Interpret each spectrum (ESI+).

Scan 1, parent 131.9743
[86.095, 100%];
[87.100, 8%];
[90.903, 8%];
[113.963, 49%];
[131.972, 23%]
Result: Probably not a sample metabolite as such: iron adduct ion, FeC2H6NO2+. A better scan would help confirm this. RT = 8.1 min

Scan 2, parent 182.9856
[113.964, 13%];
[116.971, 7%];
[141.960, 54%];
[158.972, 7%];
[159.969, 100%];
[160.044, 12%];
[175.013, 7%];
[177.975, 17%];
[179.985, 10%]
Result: Likely inorganic or metal-containing ion. RT = 8.1 min

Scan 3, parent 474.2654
[139.025, 20%];
[152.033, 43%] (C5H7NNaO3+);
[153.033, 4%];
[184.005, 9%];
[201.007, 33%];
[345.222, 10%] (C20H34NaOS+ loss of C5H7NO3);
[425.227, 4%];
[471.383, 6%];
[472.353, 9%];
[474.264, 100%] (C25H41NNaO4S+ (precursor))
Result: C25H41NNaO4S+; most likely C25H41NO4S as [M+Na]+. No structure assigned. Class: Prenol lipids. A better scan would help confirm this. RT = 8.1 min.
Structure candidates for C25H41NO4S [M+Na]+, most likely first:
  39% CC(=O)NC(CS(=O)CC=C(C)CCC=C(C)CCC=C(C)CCC=C(C)C)C(=O)O
  61% not listed

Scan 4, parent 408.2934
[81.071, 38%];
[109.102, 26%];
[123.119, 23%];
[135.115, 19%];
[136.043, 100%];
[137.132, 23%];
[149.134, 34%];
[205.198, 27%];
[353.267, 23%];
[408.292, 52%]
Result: Ion formula C24H42NO2S+; adduct and structure open. A better scan would help confirm this. RT = 8.1 min

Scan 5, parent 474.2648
[139.024, 22%];
[152.031, 31%] (C5H7NNaO3+);
[161.105, 5%];
[184.003, 6%];
[201.008, 23%];
[202.013, 13%];
[345.223, 5%] (C20H34NaOS+ loss of C5H7NO3);
[472.314, 7%];
[472.348, 11%];
[474.266, 100%] (C25H41NNaO4S+ (precursor))
Result: Best ion formula, uncertain: C25H41NNaO4S+. Class: Prenol lipids. RT = 8.1 min.
Structure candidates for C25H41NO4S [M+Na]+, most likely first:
  29% CC(=O)NC(CS(=O)CC=C(C)CCC=C(C)CCC=C(C)CCC=C(C)C)C(=O)O
  71% not listed

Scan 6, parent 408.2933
[81.070, 62%] (C6H9+);
[95.085, 26%] (C7H11+);
[107.087, 18%] (C8H11+);
[109.101, 38%] (C8H13+);
[121.102, 37%] (C9H13+);
[136.044, 100%];
[137.133, 30%] (C10H17+);
[149.131, 26%];
[273.258, 21%] (C20H33+ loss of C4H9NO2S);
[408.290, 60%] (C24H42NO2S+ (precursor))
Result: Ion formula C24H42NO2S+; adduct and structure open. Class: Prenol lipids. RT = 8.1 min

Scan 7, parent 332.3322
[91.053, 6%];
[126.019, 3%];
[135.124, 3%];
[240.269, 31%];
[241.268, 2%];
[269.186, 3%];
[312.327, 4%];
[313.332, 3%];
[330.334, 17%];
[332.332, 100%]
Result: [M]+ of C23H42N; a weak lead is Benzyl-dimethyl-tetradecylammonium, CCCCCCCCCCCCCC[N+](C)(C)Cc1ccccc1 or something close to it. RT = 8.1 min

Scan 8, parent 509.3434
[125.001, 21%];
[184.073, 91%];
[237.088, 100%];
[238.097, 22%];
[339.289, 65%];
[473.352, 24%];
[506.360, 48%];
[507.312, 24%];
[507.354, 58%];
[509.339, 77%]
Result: Best ion formula, uncertain: C25H51NO7P+. What was isolated is the M+1 isotope of that ion. RT = 8.1 min

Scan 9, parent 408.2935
[81.070, 38%] (C6H9+);
[93.069, 13%] (C7H9+);
[95.085, 23%] (C7H11+);
[109.101, 19%] (C8H13+);
[121.102, 38%] (C9H13+);
[135.116, 31%] (C10H15+);
[136.043, 100%] (C4H10NO2S+);
[137.132, 27%] (C10H17+);
[149.132, 30%] (C11H17+);
[408.292, 59%] (C24H42NO2S+ (precursor))
Result: C24H42NO2S+; most likely C24H41NO2S as [M+H]+. No structure assigned. Class: Prenol lipids. A better scan would help confirm this. RT = 8.1 min.
Structure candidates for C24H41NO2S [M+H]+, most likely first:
  34% COC(=O)C(N)CSCC=C(C)CCC=C(C)CCC=C(C)CCC=C(C)C
  4% COC(=O)C(CS)NCC=C(C)CCC=C(C)CCC=C(C)CCC=C(C)C
  3% COC(=O)C(N)CSC(C=C(C)CCC=C(C)C)CC=C(C)CCC=C(C)C
  59% not listed

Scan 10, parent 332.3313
[91.054, 10%] (C7H7+);
[92.057, 1%];
[121.098, 1%];
[240.268, 20%] (C16H34N+ loss of C7H8);
[241.271, 3%];
[293.133, 1%];
[312.326, 2%];
[313.334, 1%];
[330.336, 8%];
[332.331, 100%] (C23H42N+ (precursor))
Result: [M]+ of C23H42N; a weak lead is Benzyl-dimethyl-tetradecylammonium, CCCCCCCCCCCCCC[N+](C)(C)Cc1ccccc1 or something close to it. A better scan would help confirm this. RT = 8.1 min.
Structure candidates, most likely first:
  53% Benzyl-dimethyl-tetradecylammonium, CCCCCCCCCCCCCC[N+](C)(C)Cc1ccccc1 as [M]+
  6% N-benzylhexadecan-1-amine, CCCCCCCCCCCCCCCCNCc1ccccc1 as [M+H]+
  4% Piptamine(antibiotic), CCCCCCCCCCCCCCCN(C)Cc1ccccc1 as [M+H]+
  37% not listed

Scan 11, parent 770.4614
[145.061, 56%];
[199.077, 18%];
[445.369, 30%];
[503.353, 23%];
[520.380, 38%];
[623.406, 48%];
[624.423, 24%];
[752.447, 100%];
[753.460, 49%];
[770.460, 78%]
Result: No annotation. RT = 8.2 min

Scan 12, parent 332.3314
[91.054, 6%] (C7H7+);
[126.023, 1%];
[161.130, 1%];
[240.269, 11%] (C16H34N+ loss of C7H8);
[241.271, 2%];
[312.327, 1%];
[313.972, 1%];
[330.337, 1%];
[332.332, 100%] (C23H42N+ (precursor))
Result: [M]+ of C23H42N; a weak lead is Benzyl-dimethyl-tetradecylammonium, CCCCCCCCCCCCCC[N+](C)(C)Cc1ccccc1 or something close to it. Class: Benzene and substituted derivatives. A better scan would help confirm this. RT = 8.2 min.
Structure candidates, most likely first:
  54% Benzyl-dimethyl-tetradecylammonium, CCCCCCCCCCCCCC[N+](C)(C)Cc1ccccc1 as [M]+
  5% Piptamine(antibiotic), CCCCCCCCCCCCCCCN(C)Cc1ccccc1 as [M+H]+
  4% N-benzylhexadecan-1-amine, CCCCCCCCCCCCCCCCNCc1ccccc1 as [M+H]+
  37% not listed

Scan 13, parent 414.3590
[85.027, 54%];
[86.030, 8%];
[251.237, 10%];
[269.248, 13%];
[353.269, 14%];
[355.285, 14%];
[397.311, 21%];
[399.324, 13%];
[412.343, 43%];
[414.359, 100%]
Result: Best ion formula, uncertain: C24H48NO4+. RT = 8.2 min

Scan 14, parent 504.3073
[120.968, 9%] (C2H2O4P+);
[184.077, 8%] (C12H10NO+);
[195.000, 10%];
[341.301, 15%];
[443.255, 12%] (C21H41NaO6P+ loss of C2H7NO);
[461.266, 62%] (C21H43NaO7P+ loss of C2H5N);
[501.316, 18%];
[501.390, 7%];
[502.320, 18%];
[504.304, 100%] (C23H48NNaO7P+ (precursor))
Result: Likely the lipid LPE 18:0 (C23H48NO7P, [M+Na]+). RT = 8.3 min

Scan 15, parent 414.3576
[85.029, 45%] (C4H5O2+);
[93.071, 5%];
[210.967, 4%];
[215.184, 5%];
[228.977, 4%];
[397.308, 7%];
[399.330, 4%];
[412.288, 4%];
[412.345, 19%];
[414.355, 100%] (C24H48NO4+ (precursor))
Result: Ion formula C24H48NO4+; adduct and structure open. A better scan would help confirm this. RT = 8.3 min

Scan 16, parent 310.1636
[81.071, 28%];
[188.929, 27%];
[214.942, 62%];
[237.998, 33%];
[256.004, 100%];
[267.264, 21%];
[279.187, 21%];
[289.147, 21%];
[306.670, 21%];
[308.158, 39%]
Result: By mass alone: 81.071 C6H9+. RT = 8.3 min

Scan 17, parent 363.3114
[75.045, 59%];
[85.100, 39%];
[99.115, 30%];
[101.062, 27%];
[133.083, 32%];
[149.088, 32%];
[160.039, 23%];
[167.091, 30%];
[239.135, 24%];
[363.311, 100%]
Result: Best ion formula, uncertain: C20H43O5+. A better scan would help confirm this. Some main peaks are unassigned, so the spectrum may be mixed. RT = 8.4 min

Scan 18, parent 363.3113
[75.044, 72%] (C3H7O2+);
[76.048, 18%];
[85.101, 21%] (C6H13+);
[131.069, 80%];
[133.087, 51%];
[141.166, 33%];
[149.081, 100%] (C6H13O4+);
[167.092, 40%] (C6H15O5+ loss of C14H28);
[345.304, 22%];
[363.312, 89%] (C20H43O5+ (precursor))
Result: Best ion formula, uncertain: C20H43O5+. A better scan would help confirm this. RT = 8.4 min.
Structure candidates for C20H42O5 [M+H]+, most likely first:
  11% 3-heptoxy-2-(1-heptoxy-3-hydroxypropan-2-yl)oxypropan-1-ol, CCCCCCCOCC(CO)OC(CO)COCCCCCCC
  10% 3-(2-hydroxy-3-tetradecoxypropoxy)propane-1,2-diol, CCCCCCCCCCCCCCOCC(O)COCC(O)CO
  8% 3,6,9,12-Tetraoxatetracosan-1-ol, CCCCCCCCCCCCOCCOCCOCCOCCO
  3% 2-[2-[2-[2-(4-methylundecoxy)ethoxy]ethoxy]ethoxy]ethanol, CCCCCCCC(C)CCCOCCOCCOCCOCCO
  3% 1-heptoxy-3-(3-heptoxy-2-hydroxypropoxy)propan-2-ol, CCCCCCCOCC(O)COCC(O)COCCCCCCC
  65% not listed

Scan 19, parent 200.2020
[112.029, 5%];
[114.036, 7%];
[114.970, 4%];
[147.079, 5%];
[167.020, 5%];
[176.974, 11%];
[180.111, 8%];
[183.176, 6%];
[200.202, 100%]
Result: Best ion formula, uncertain: C12H26NO+. A better scan would help confirm this. RT = 8.4 min

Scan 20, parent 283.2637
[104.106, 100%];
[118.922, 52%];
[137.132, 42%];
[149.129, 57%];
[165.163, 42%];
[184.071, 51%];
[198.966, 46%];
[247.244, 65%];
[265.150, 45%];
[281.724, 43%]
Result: Neutral losses: 2 H2O to 247.244. By mass alone: 137.132 C10H17+. RT = 8.4 min

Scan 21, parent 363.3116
[75.043, 56%] (C3H7O2+);
[85.102, 46%] (C6H13+);
[93.054, 41%] (C3H9O3+);
[99.116, 25%] (C7H15+);
[119.074, 24%];
[131.069, 72%];
[133.086, 30%];
[149.080, 78%] (C6H13O4+);
[167.091, 88%] (C6H15O5+ loss of C14H28);
[363.311, 100%] (C20H43O5+ (precursor))
Result: [M+H]+ of C20H42O5; a weak lead is 3-(2-hydroxy-3-tetradecoxypropoxy)propane-1,2-diol, CCCCCCCCCCCCCCOCC(O)COCC(O)CO or something close to it. Class: Glycerolipids. RT = 8.4 min.
Structure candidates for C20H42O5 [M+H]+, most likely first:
  41% 3-(2-hydroxy-3-tetradecoxypropoxy)propane-1,2-diol, CCCCCCCCCCCCCCOCC(O)COCC(O)CO
  59% not listed

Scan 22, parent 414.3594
[85.028, 26%] (C4H5O2+);
[117.071, 3%] (C9H9+);
[144.104, 3%];
[199.146, 2%];
[269.230, 2%];
[353.268, 4%];
[355.286, 6%] (C21H39O4+ loss of C3H9N);
[397.310, 3%];
[412.344, 14%];
[414.358, 100%] (C24H48NO4+ (precursor))
Result: Best ion formula, uncertain: C24H48NO4+. Class: Fatty Acyls. RT = 8.4 min

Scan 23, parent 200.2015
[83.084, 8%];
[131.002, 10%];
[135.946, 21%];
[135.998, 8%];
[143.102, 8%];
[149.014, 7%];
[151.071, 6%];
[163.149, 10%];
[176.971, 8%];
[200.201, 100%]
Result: Best ion formula, uncertain: C12H26NO+. A better scan would help confirm this. RT = 8.4 min

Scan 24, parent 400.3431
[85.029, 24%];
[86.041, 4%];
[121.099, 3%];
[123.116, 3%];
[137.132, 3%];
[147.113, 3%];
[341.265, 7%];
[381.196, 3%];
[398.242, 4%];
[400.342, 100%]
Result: Ion formula C23H46NO4+; adduct and structure open. RT = 8.5 min

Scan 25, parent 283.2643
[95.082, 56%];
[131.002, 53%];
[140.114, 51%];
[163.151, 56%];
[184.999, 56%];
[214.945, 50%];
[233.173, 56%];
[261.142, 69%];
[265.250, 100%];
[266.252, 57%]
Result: Best ion formula, uncertain: C18H35O2+. Some main peaks are unassigned, so the spectrum may be mixed. RT = 8.5 min

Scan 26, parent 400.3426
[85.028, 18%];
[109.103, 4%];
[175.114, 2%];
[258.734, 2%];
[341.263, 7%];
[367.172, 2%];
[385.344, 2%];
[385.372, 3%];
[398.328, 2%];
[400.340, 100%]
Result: Ion formula C23H46NO4+; adduct and structure open. RT = 8.5 min

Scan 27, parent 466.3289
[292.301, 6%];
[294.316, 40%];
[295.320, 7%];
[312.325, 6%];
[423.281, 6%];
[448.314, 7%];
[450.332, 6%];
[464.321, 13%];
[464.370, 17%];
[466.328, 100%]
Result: Ion formula C23H49NO6P+; adduct and structure open. RT = 8.5 min

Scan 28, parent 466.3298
[294.315, 57%] (C20H40N+ loss of C3H9O6P);
[295.319, 12%];
[312.327, 12%] (C20H42NO+ loss of C3H7O5P);
[423.256, 4%];
[447.346, 7%];
[448.332, 4%];
[463.343, 6%];
[464.306, 6%];
[464.368, 17%];
[466.329, 100%] (C23H49NO6P+ (precursor))
Result: Likely the lipid LPE O-18:1 (C23H48NO6P, [M+H]+). RT = 8.5 min

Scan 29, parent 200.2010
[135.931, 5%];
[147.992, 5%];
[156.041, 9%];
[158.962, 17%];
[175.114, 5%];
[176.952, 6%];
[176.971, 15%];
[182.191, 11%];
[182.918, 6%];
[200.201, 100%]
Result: Best ion formula, uncertain: C12H26NO+. RT = 8.5 min

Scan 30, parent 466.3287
[155.009, 4%];
[294.317, 20%] (C20H40N+ loss of C3H9O6P);
[295.320, 4%];
[312.326, 4%] (C20H42NO+ loss of C3H7O5P);
[392.292, 2%] (C20H43NO4P+ loss of C3H6O2);
[423.281, 2%];
[448.321, 5%] (C23H47NO5P+ loss of H2O);
[464.317, 7%];
[464.370, 7%];
[466.328, 100%] (C23H49NO6P+ (precursor))
Result: Likely the lipid LPE O-18:1 (C23H48NO6P, [M+H]+). RT = 8.5 min

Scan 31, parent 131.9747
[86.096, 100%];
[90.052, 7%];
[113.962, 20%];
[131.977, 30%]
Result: Probably not a sample metabolite as such: iron adduct ion, FeC2H6NO2+. A better scan would help confirm this. RT = 8.5 min

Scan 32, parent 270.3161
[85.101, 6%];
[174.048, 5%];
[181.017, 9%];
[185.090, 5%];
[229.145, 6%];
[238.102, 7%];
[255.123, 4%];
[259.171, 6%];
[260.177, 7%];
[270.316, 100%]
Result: Best ion formula, uncertain: C18H40N+. RT = 8.5 min

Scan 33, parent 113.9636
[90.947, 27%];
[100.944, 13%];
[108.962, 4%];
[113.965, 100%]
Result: Likely inorganic or metal-containing ion. RT = 8.6 min

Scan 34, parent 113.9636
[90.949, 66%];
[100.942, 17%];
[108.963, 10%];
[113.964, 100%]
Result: Probably not a sample metabolite as such: iron adduct ion, FeC2H4NO+. RT = 8.6 min

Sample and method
Species: Mus musculus
Acquired on: maXis
Preparation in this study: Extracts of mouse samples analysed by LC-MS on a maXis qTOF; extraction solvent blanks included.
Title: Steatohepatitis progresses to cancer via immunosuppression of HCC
